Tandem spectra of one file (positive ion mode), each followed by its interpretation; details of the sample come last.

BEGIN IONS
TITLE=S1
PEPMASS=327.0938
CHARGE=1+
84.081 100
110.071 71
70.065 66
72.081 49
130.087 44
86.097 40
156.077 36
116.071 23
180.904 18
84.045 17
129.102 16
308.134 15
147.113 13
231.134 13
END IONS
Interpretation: Tentative formulas, best first: C12H15N4O7+, score 0.34. Small ions: 116.071 C5H10NO2+, 86.097 C5H12N+, 84.081 C5H10N+, 84.045 C4H6NO+, 72.081 C4H10N+, 70.065 C4H8N+. Elutes at 22 s.

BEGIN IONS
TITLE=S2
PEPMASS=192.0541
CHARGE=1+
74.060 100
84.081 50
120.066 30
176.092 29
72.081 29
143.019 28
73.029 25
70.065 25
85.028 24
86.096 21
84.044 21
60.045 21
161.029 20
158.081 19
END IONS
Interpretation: Small ions: 85.028 C4H5O2+, 84.081 C5H10N+, 84.044 C4H6NO+, 74.060 C3H8NO+, 73.029 C3H5O2+, 72.081 C4H10N+, 70.065 C4H8N+, 60.045 C2H6NO+. Elutes at 21 s.

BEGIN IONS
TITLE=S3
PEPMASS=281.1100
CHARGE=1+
120.081 100 C8H10N+ (loss of C5H7NO5)
150.078 69 C5H12NO4+ (loss of C8H5NO)
136.076 52 C8H10NO+ (loss of C5H7NO4)
72.081 50 C4H10N+
84.081 19 C5H10N+ (loss of C8H7NO5)
74.060 14 C3H8NO+
182.081 13 C9H12NO3+ (loss of C4H5NO2)
86.096 13 C5H12N+ (loss of C8H5NO5)
151.062 12 C5H11O5+ (loss of C8H6N2)
121.084 10
70.065 10 C4H8N+
129.102 7 C6H13N2O+ (loss of C7H4O4)
130.086 7 C6H12NO2+ (loss of C7H5NO3)
281.111 6 C13H17N2O5+ precursor
END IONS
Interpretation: Tentatively H-phe-asp-oh, NC(Cc1ccccc1)C(=O)NC(CC(=O)O)C(=O)O or a related isomer (C13H16N2O5, [M+H]+). Class: Carboxylic acids and derivatives. Elutes at 36 s.
Structure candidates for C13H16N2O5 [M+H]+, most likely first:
- H-phe-asp-oh, NC(Cc1ccccc1)C(=O)NC(CC(=O)O)C(=O)O (0.68)
- not listed (0.32)

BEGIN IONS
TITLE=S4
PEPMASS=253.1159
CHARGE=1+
120.081 100 C8H10N+ (loss of C4H7NO4)
137.046 45
182.081 29 C9H12NO3+ (loss of C3H5NO)
136.076 27 C8H10NO+ (loss of C4H7NO3)
84.081 19 C5H10N+ (loss of C7H7NO4)
165.055 15 C9H9O3+ (loss of C3H8N2O)
86.096 14 C5H12N+ (loss of C7H5NO4)
121.084 10
253.117 10 C12H17N2O4+ precursor
161.071 9 C9H9N2O+ (loss of C3H8O3)
207.076 9 C10H11N2O3+ (loss of C2H6O)
129.102 7 C6H13N2O+ (loss of C6H4O3)
130.086 7 C6H12NO2+ (loss of C6H5NO2)
172.039 6 C10H6NO2+ (loss of C2H11NO2)
END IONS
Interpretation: Tentatively H-Phe-Ser-OH, NC(Cc1ccccc1)C(=O)NC(CO)C(=O)O or a related isomer (C12H16N2O4, [M+H]+). Class: Carboxylic acids and derivatives. Elutes at 32 s.
Structure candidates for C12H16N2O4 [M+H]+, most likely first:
- H-Phe-Ser-OH, NC(Cc1ccccc1)C(=O)NC(CO)C(=O)O (0.40)
- CC(N)C(=O)NC(Cc1ccc(O)cc1)C(=O)O (0.07)
- not listed (0.53)

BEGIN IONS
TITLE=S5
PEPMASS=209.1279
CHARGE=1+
121.065 100 C8H9O+ (loss of C3H8N2O)
209.128 60 C11H17N2O2+ precursor
84.081 51 C5H10N+ (loss of C6H7NO2)
86.096 48 C5H12N+ (loss of C6H5NO2)
70.065 39 C4H8N+ (loss of C7H9NO2)
72.081 25 C4H10N+ (loss of C7H7NO2)
129.102 21 C6H13N2O+ (loss of C5H4O)
164.070 21 C9H10NO2+ (loss of C2H7N)
193.097 20 C10H13N2O2+ (loss of CH4)
182.081 19
84.045 18 C4H6NO+ (loss of C7H11NO)
110.071 16
152.071 16 C8H10NO2+ (loss of C3H7N)
130.086 13 C6H12NO2+ (loss of C5H5N)
END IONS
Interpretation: Tentative composition C11H17N2O2+. The call may need more than this one scan. Elutes at 32 s.

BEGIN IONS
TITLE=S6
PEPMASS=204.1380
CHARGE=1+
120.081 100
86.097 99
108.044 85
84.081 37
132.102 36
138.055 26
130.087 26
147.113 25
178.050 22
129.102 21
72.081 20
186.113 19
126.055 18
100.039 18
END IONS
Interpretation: Tentative formulas, best first: C13H18NO+, score 0.29. Small ions: 120.081 C8H10N+, 86.097 C5H12N+, 84.081 C5H10N+, 72.081 C4H10N+. Elutes at 48 s.

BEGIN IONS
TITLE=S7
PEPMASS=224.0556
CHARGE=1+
108.044 100 C6H6NO+ (loss of C4H4O4)
120.081 89
155.010 52
166.086 36
178.050 36 C9H8NO3+ (loss of CH2O2)
206.045 22 C10H8NO4+ (loss of H2O)
71.049 18 C4H7O+ (loss of C6H3NO4)
84.081 16
178.122 16
121.084 15
98.984 12
160.112 12
177.102 11
207.112 11
END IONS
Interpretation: Composition C10H10NO5+; not identified further. This scan alone may not settle the call. Elutes at 50 s.
Structure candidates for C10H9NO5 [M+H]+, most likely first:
- O=Cc1ccc2n1C(CC(=O)O)C(=O)OC2 (in silico) (0.08)
- O=C1C=CC(=NC(CC(=O)O)C(=O)O)C=C1 (in silico) (0.04)
- not listed (0.88)

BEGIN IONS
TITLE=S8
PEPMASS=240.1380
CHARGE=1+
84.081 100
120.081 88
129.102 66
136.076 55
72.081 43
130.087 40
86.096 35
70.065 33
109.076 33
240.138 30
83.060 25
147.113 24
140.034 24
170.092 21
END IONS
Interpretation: Small ions: 120.081 C8H10N+, 86.096 C5H12N+, 84.081 C5H10N+, 72.081 C4H10N+, 70.065 C4H8N+. Elutes at 31 s.

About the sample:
Species: Mus musculus
Acquired on: Q Exactive
Genotype: Ldlr knockout
Health: obstructive sleep apnea model
Treatment: intermittent hypoxia and hypercapnia
Method: RPLC positive mode Q Exactive
Material: feces
Time: age 10 weeks
Medium: high-fat diet
Project: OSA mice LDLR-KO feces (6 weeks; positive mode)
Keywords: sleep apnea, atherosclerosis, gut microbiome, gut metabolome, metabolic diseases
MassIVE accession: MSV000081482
